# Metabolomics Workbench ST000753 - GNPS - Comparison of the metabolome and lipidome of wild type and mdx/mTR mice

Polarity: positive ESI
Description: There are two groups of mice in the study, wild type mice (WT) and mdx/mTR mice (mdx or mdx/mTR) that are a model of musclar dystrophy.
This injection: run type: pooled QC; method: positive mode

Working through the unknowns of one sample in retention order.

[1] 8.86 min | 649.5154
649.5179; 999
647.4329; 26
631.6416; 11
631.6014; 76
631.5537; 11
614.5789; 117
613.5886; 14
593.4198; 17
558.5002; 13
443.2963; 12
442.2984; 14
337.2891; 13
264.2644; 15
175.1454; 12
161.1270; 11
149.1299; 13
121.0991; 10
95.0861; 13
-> By mass alone: 95.0861 C7H11+. No formula scored well. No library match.

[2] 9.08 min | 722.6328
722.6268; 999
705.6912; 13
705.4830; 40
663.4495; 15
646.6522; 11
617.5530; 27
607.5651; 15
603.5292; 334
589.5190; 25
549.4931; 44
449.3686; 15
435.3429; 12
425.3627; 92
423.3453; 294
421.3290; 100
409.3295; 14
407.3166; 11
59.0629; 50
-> Composition C44H84NO6+; not identified further. Class: Glycerolipids. Estimated probability 0.99.
Peak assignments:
409.3295 C25H45O4+
421.3290 C26H45O4+
423.3453 C26H47O4+
425.3627 C26H49O4+
589.5190 C38H69O4+
607.5651 C39H75O4+
722.6268 C44H84NO6+ precursor

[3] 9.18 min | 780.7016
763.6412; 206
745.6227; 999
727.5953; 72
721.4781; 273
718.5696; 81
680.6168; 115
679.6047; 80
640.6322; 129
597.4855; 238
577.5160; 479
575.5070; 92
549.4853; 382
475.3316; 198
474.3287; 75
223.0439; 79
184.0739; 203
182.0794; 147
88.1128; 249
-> Best ion formula, uncertain: C48H94NO6+. This scan alone may not settle the call.
